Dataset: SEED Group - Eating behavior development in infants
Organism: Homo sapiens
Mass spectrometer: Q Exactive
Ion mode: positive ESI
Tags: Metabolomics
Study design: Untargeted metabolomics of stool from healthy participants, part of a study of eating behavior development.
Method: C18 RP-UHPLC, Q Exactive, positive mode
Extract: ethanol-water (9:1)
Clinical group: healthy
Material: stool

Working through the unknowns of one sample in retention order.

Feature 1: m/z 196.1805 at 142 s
major, 30-100%	86.0965 [C5H12N+]	111.0916 [C6H11N2+]	196.1808 [C11H22N3+ precursor]	89.0597	188.1593	84.0808 [C5H10N+]	70.0654 [C4H8N+]
moderate, 5-30%	138.1277 [C9H16N+]	69.0701 [C5H9+]	56.9652	84.9597	72.0811 [C4H10N+]	133.0856	144.0615
Interpretation: Ion C11H22N3+, likely [M+H]+ of C11H21N3; structure open. Estimated probability 0.77.

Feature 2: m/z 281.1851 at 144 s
major, 30-100%	281.1852 [C15H25N2O3+ precursor]
moderate, 5-30%	95.0603 [C5H7N2+]	86.0964 [C5H12N+]	196.1806	112.0868	111.0916 [C6H11N2+]
minor, 0-5%	151.1229 [C9H15N2+]	234.9510	264.1704	87.0441 [C4H7O2+]	257.9673	263.1746 [C15H23N2O2+]	120.0806 [C8H10N+]	84.0808 [C5H10N+]
Interpretation: Best ion formula, uncertain: C15H25N2O3+. Estimated probability 0.53.

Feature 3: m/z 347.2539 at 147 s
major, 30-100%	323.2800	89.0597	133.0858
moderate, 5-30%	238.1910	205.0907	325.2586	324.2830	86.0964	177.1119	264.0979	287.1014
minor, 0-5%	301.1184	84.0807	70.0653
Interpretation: Best ion formula, uncertain: C17H35N2O5+. This ion alone may not settle the call.

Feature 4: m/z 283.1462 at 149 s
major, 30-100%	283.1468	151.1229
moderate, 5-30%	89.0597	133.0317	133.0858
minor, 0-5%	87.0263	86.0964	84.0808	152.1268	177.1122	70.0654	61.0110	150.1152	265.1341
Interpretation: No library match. No formula scored well. Low-mass fragments fit 151.1229 C9H15N2+, 89.0597 C4H9O2+. Possible markers: 89.0597 (polyethylene glycol unit).

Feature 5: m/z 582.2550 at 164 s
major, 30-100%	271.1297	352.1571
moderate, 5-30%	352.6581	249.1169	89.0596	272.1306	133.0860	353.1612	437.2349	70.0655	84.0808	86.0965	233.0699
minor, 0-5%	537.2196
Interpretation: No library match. No formula scored well. Low-mass fragments fit 89.0596 C4H9O2+, 86.0965 C5H12N+, 84.0808 C5H10N+, 70.0655 C4H8N+.

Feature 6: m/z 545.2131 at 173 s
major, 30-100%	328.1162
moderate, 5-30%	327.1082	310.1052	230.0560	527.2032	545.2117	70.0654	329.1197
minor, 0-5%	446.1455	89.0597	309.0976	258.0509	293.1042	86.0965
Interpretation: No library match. Formula candidates: C27H33N2O10+ (97% of fragment height). Low-mass fragments fit 70.0654 C4H8N+.

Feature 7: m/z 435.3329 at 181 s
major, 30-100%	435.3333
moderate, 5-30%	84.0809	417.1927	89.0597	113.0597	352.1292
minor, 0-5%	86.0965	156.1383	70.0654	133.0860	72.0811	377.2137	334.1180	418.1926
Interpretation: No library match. No formula scored well. Low-mass fragments fit 156.1383 C9H18NO+, 113.0597 C6H9O2+, 89.0597 C4H9O2+, 86.0965 C5H12N+, 84.0809 C5H10N+, 72.0811 C4H10N+, 70.0654 C4H8N+. Possible markers: 89.0597 (polyethylene glycol unit), 86.0965 (leucine or isoleucine immonium), 84.0809 (lysine or pipecolate immonium).

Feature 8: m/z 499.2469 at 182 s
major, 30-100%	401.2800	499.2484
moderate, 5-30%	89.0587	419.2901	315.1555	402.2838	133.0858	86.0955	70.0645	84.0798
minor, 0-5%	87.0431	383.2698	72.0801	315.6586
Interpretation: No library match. No formula scored well. Neutral losses: SO3 to 419.2901. Low-mass fragments fit 70.0645 C4H8N+.

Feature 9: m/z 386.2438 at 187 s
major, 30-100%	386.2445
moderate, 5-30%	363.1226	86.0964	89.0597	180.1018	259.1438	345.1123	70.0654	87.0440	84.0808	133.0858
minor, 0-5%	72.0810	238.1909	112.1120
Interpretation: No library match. No formula scored well. Low-mass fragments fit 112.1120 C7H14N+, 89.0597 C4H9O2+, 87.0440 C4H7O2+, 86.0964 C5H12N+, 84.0808 C5H10N+, 72.0810 C4H10N+, 70.0654 C4H8N+. Possible markers: 89.0597 (polyethylene glycol unit), 86.0964 (leucine or isoleucine immonium), 84.0808 (lysine or pipecolate immonium).

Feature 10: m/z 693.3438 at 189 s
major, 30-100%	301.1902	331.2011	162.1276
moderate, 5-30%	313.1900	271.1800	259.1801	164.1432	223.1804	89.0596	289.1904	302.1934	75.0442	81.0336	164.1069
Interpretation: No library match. Formula candidates: C31H53N2O15+ (96% of fragment height). Low-mass fragments fit 164.1432 C11H18N+, 164.1069 C10H14NO+, 162.1276 C11H16N+, 89.0596 C4H9O2+, 81.0336 C5H5O+, 75.0442 C3H7O2+.

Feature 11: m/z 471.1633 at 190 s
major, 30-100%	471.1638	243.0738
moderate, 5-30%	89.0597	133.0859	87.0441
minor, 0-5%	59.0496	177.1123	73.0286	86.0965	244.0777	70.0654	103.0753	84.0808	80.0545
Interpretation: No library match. Formula candidates: C17H31N2O11S+ (94% of fragment height). Low-mass fragments fit 89.0597 C4H9O2+, 87.0441 C4H7O2+, 59.0496 C3H7O+. Possible markers: 89.0597 (polyethylene glycol unit).

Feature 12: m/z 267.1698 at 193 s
major, 30-100%	162.1277 [C11H16N+]	225.1597 [C12H21N2O2+]	267.1699 [C14H23N2O3+ precursor]	245.0694
moderate, 5-30%	84.0808 [C5H10N+]	227.0589	96.0807 [C6H10N+]	263.0797	221.1649 [C13H21N2O+]	203.1542 [C13H19N2+]	180.1382 [C11H18NO+]	204.1384 [C13H18NO+]	186.1275 [C13H16N+]	130.0862 [C6H12NO2+]
Interpretation: Ion C14H23N2O3+, likely [M+H]+ of C14H22N2O3; structure open. Estimated probability 0.85.
Chance of each structure for C14H22N2O3 [M+H]+: CC(=O)NC(CCCCn1c(C)ccc1C)C(=O)O (in silico) 0.19 | not listed 0.81

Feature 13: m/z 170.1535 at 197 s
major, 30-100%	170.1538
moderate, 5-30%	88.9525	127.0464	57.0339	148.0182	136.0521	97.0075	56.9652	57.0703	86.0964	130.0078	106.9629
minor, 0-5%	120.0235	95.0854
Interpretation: Ion C10H20NO+, likely [M+H]+ of C10H19NO; structure open.

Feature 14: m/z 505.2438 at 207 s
major, 30-100%	84.0808 [C5H10N+]	505.2440 [C28H33N4O5+ precursor]	89.0597	487.2337 [C28H31N4O4+]	133.0858
moderate, 5-30%	469.2231 [C28H29N4O3+]	70.0654 [C4H8N+]	87.0441 [C4H7O2+]	365.1369	207.0762 [C10H11N2O3+]	177.1122	388.1653 [C23H22N3O3+]	86.0965 [C5H12N+]	73.0286 [C3H5O2+]
Interpretation: Ion C28H33N4O5+, likely [M+H]+ of C28H32N4O5; structure open. Estimated probability 0.75.

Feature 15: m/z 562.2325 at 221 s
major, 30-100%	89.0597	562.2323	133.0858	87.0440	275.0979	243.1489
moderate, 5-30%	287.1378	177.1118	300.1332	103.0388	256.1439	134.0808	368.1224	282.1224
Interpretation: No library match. No formula scored well. Low-mass fragments fit 134.0808 C5H12NO3+, 103.0388 C4H7O3+, 89.0597 C4H9O2+, 87.0440 C4H7O2+. Possible markers: 89.0597 (polyethylene glycol unit).

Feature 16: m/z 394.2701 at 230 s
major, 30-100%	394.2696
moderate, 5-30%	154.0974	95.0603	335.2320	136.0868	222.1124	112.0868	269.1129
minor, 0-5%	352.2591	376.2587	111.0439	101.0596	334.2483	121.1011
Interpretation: Best ion formula, uncertain: C24H37NNaO2+. This ion alone may not settle the call.

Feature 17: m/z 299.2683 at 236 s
major, 30-100%	299.2679 [C17H35N2O2+ precursor]	86.0965 [C5H12N+]	84.0809 [C5H10N+]
moderate, 5-30%	129.1021 [C6H13N2O+]	156.1383 [C9H18NO+]	130.0862 [C6H12NO2+]	89.0597	85.0285 [C4H5O2+]	234.9518	212.2009 [C13H26NO+]	147.1128 [C6H15N2O2+]	281.2574 [C17H33N2O+]	95.0854 [C7H11+]	69.0702 [C5H9+]
Interpretation: Ion C17H35N2O2+, likely [M+H]+ of C17H34N2O2; structure open. Estimated probability 0.76.
Chance of each structure for C17H34N2O2 [M+H]+: CCCCCCCC(=O)NCCCCCNC(=O)CCC (in silico) 0.10 | not listed 0.90

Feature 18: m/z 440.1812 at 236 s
major, 30-100%	303.0967 [C15H15N2O5+]	138.0913 [C8H12NO+]	299.1018 [C16H15N2O4+]	285.0863 [C15H13N2O4+]	257.0917 [C14H13N2O3+]	301.0811 [C15H13N2O5+]	283.0708 [C15H11N2O4+]
moderate, 5-30%	124.0756 [C7H10NO+]	281.0916 [C16H13N2O3+]	275.1020 [C14H15N2O4+]	440.1790 [C23H26N3O6+ precursor]	239.0813 [C14H11N2O2+]	304.0997	267.0759 [C15H11N2O3+]
Interpretation: Ion C23H26N3O6+, likely [M+H]+ of C23H25N3O6; structure open. Estimated probability 0.82.

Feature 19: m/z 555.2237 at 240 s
major, 30-100%	338.1255 [C19H18N2O4+•]	337.1177 [C19H17N2O4+]
moderate, 5-30%	89.0597	133.0858	70.0654 [C4H8N+]	555.2229 [C31H31N4O6+ precursor]	87.0442 [C4H7O2+]	339.1295	240.0652 [C14H10NO3+]	73.0286 [C3H5O2+]
minor, 0-5%	103.0389 [C4H7O3+]	309.1225 [C18H17N2O3+]	177.1122	320.1144
Interpretation: Ion C31H31N4O6+, likely [M+H]+ of C31H30N4O6; structure open. Estimated probability 0.77.
Chance of each structure for C31H30N4O6 [M+H]+: N-Hydroxy-staurosporine terminal acetate, COC1C(N(C)OCOC(C)=O)CC2OC1(C)n1c3ccccc3c3c4c(c5c6ccccc6n2c5c31)C(=O)NC4 0.39 | not listed 0.61

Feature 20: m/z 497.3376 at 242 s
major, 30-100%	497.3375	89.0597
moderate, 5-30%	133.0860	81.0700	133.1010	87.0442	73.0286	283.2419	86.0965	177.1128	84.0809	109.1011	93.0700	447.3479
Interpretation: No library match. No formula scored well. Low-mass fragments fit 109.1011 C8H13+, 93.0700 C7H9+, 89.0597 C4H9O2+, 87.0442 C4H7O2+, 86.0965 C5H12N+, 84.0809 C5H10N+, 81.0700 C6H9+, 73.0286 C3H5O2+. Possible markers: 89.0597 (polyethylene glycol unit), 86.0965 (leucine or isoleucine immonium), 84.0809 (lysine or pipecolate immonium).

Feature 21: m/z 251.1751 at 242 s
major, 30-100%	209.1648 [C12H21N2O+]
moderate, 5-30%	251.1759 [C14H23N2O2+ precursor]	114.0913 [C6H12NO+]	76.0395 [C2H6NO2+]	210.1681
minor, 0-5%	96.0807 [C6H10N+]	150.1278 [C10H16N+]	150.0074	72.0810	192.1382	56.9652	223.1803
Interpretation: Ion C14H23N2O2+, likely [M+H]+ of C14H22N2O2; structure open. Estimated probability 0.86.
Chance of each structure for C14H22N2O2 [M+H]+: CC(=O)N1CCC2CC(=O)N(C3CC3)CCC2C1 0.29 | N-(6-acetamidocyclodeca-3,8-dien-1-yl)acetamide, CC(=O)NC1CC=CCC(NC(C)=O)CC=CC1 0.06 | not listed 0.65

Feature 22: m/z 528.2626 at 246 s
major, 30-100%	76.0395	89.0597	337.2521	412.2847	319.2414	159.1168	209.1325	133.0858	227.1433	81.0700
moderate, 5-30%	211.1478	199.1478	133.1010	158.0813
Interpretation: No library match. Formula candidates: C26H44NO6P2+ (100% of fragment height). Low-mass fragments fit 159.1168 C12H15+, 158.0813 C7H12NO3+, 89.0597 C4H9O2+, 81.0700 C6H9+, 76.0395 C2H6NO2+. Possible markers: 89.0597 (polyethylene glycol unit).

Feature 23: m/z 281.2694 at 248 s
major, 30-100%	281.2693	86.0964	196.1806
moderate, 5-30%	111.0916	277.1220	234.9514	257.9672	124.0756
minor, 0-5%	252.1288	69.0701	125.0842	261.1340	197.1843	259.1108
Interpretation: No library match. Formula candidates: C16H33N4+ (43% of fragment height). Low-mass fragments fit 111.0916 C6H11N2+, 86.0964 C5H12N+, 69.0701 C5H9+. Possible markers: 86.0964 (leucine or isoleucine immonium).

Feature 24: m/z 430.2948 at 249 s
major, 30-100%	76.0395 [C2H6NO2+]	337.2518 [C24H33O+]	159.1167 [C12H15+]	412.2844 [C26H38NO3+]	319.2414 [C24H31+]	89.0597
moderate, 5-30%	95.0855 [C7H11+]	158.0812 [C7H12NO3+]	150.1276 [C10H16N+]	86.0964 [C5H12N+]	81.0699 [C6H9+]	161.1323 [C12H17+]	355.2632 [C24H35O2+]	147.1168 [C11H15+]
Interpretation: Likely glycohyocholic acid, CC(CCC(=O)NCC(=O)O)C1CCC2C3C(O)C(O)C4CC(O)CCC4(C)C3CCC12C or a close isomer (C26H43NO6, [M+H-2H2O]+). Likely class: Steroids and steroid derivatives. Estimated probability 0.81.
Chance of each structure for C26H43NO6 [M+H-2H2O]+: glycohyocholic acid, CC(CCC(=O)NCC(=O)O)C1CCC2C3C(O)C(O)C4CC(O)CCC4(C)C3CCC12C 0.50 | not listed 0.50

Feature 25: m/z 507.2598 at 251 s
major, 30-100%	247.1437 [C14H19N2O2+]	313.1172 [C17H17N2O4+]	382.1759 [C21H24N3O4+]	203.0812 [C11H11N2O2+]
moderate, 5-30%	364.1653 [C21H22N3O3+]	180.1017 [C10H14NO2+]	89.0596	136.0392 [C7H6NO2+]	166.0862 [C9H12NO2+]	488.2578	217.0971 [C12H13N2O2+]	470.2480	70.0653 [C4H8N+]	133.0858
Interpretation: Best ion formula, uncertain: C28H35N4O5+. Estimated probability 0.57.

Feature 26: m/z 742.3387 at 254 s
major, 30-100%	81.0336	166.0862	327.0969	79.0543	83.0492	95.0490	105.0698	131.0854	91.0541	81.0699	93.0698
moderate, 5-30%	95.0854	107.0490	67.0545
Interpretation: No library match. Formula candidates: C34H52N3O15+ (100% of fragment height). Low-mass fragments fit 131.0854 C10H11+, 105.0698 C8H9+, 95.0854 C7H11+, 95.0490 C6H7O+, 93.0698 C7H9+, 91.0541 C7H7+, 83.0492 C5H7O+, 81.0699 C6H9+, 81.0336 C5H5O+, 79.0543 C6H7+, 67.0545 C5H7+. Possible markers: 91.0541 (benzyl or tropylium).

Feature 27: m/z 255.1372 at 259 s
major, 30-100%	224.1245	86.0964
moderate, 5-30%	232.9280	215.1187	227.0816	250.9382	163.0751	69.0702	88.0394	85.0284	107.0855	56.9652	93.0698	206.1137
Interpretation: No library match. No formula scored well. Low-mass fragments fit 107.0855 C8H11+, 93.0698 C7H9+, 86.0964 C5H12N+, 85.0284 C4H5O2+, 69.0702 C5H9+. Possible markers: 86.0964 (leucine or isoleucine immonium).

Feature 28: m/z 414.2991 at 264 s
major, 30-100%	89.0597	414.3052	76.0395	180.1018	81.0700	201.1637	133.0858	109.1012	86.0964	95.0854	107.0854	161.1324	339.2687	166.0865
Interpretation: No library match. No formula scored well. Neutral losses: C2H5NO2 to 339.2687. Low-mass fragments fit 161.1324 C12H17+, 109.1012 C8H13+, 107.0854 C8H11+, 95.0854 C7H11+, 89.0597 C4H9O2+, 86.0964 C5H12N+, 81.0700 C6H9+, 76.0395 C2H6NO2+. Possible markers: 89.0597 (polyethylene glycol unit), 86.0964 (leucine or isoleucine immonium).

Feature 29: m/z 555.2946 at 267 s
major, 30-100%	89.0597	133.0858	457.3286	73.0286 [C3H5O2+]
moderate, 5-30%	142.9384	87.0441 [C4H7O2+]	177.1122	102.0675	80.0546	124.0808	411.2213	475.3394	73.0649 [C4H9O+]	81.0700 [C6H9+]
Interpretation: Best ion formula, uncertain: C30H44NaO8+. This ion alone may not settle the call. Estimated probability 0.56.
